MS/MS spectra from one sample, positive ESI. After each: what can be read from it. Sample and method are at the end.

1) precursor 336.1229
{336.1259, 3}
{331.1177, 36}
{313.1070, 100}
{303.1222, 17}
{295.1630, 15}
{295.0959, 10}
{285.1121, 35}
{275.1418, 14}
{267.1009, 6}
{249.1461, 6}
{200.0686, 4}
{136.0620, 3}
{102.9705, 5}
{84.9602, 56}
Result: Probably not a sample metabolite as such: calcium adduct ion, CaC14H22N3O4+. Retention time: 202 s.

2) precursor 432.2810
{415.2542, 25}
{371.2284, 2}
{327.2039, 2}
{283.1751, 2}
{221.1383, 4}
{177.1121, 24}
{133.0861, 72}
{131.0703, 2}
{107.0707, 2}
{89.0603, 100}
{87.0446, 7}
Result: [M+NH4]+ of C18H38O10, probably Nonaethylene glycol, OCCOCCOCCOCCOCCOCCOCCOCCOCCO. Class: Organooxygen compounds. Retention time: 198 s.
Annotated peaks: 87.0446 = C4H7O2+ | 89.0603 = C4H9O2+ from *CCOCCO | 133.0861 = C6H13O3+ from *CCOCCOCCO | 177.1121 = C8H17O4+ from *CCOCCOCCOCCO | 221.1383 = C10H21O5+ from *CCOCCOCCOCCOCCO | 415.2542 = C18H39O10+ (NH3 lost)
Possible structures for C18H38O10 [M+NH4]+ (probability): 88% Nonaethylene glycol, OCCOCCOCCOCCOCCOCCOCCOCCOCCO | 12% not listed

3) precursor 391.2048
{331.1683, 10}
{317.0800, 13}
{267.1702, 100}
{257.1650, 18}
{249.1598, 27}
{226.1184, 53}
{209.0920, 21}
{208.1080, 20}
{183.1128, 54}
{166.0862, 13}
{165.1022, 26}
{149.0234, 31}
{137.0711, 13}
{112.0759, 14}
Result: Fragments with one fitting formula: 165.1022 C9H13N2O+, 137.0711 C7H9N2O+, 112.0759 C6H10NO+. Retention time: 187 s.

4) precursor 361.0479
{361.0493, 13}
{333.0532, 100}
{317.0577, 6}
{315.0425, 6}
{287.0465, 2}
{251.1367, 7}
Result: Losses from the precursor: CO to 333.0532. Tentative formulas, best first: C18H14ClO6+, score 0.30. Retention time: 195 s.

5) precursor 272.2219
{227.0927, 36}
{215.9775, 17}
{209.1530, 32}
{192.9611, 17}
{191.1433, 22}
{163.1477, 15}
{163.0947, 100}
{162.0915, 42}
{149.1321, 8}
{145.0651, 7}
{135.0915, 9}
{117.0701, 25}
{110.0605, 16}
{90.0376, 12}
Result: Ion formula probably C15H30NO3+. Retention time: 191 s.

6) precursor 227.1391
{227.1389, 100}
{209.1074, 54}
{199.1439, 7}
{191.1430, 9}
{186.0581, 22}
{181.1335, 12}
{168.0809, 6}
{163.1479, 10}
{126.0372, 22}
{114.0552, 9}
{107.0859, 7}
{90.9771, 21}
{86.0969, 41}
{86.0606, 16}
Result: Likely formula C11H18N2O3 ([M+H]+, ion C11H19N2O3+). Retention time: 205 s.

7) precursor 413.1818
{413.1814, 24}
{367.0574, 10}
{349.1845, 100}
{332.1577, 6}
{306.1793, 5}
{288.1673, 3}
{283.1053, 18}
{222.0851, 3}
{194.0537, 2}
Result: Ion formula probably C16H30N4NaO5S+. Retention time: 192 s.
Annotated peaks: 306.1793 = C14H25N3NaO3+ | 349.1845 = C15H26N4NaO4+ (CH4OS lost) | 413.1814 = C16H30N4NaO5S+ (precursor)

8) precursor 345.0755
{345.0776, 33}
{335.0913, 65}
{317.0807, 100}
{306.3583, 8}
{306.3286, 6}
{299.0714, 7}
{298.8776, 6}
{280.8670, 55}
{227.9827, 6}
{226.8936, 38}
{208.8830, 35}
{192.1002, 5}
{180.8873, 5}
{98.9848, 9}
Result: Reads as inorganic or metal-containing ion. Retention time: 187 s.

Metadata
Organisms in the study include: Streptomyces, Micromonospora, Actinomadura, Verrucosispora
Mass spectrometer: Q Exactive
Preparation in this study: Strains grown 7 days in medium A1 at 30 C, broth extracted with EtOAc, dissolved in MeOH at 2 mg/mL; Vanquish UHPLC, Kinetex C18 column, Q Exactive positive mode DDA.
Time: 7 days
Strain: PTE-036
Material: bacterial culture crude extract
Extract: ethyl acetate
Medium: medium A1
Method: Q Exactive, C18, positive mode
Data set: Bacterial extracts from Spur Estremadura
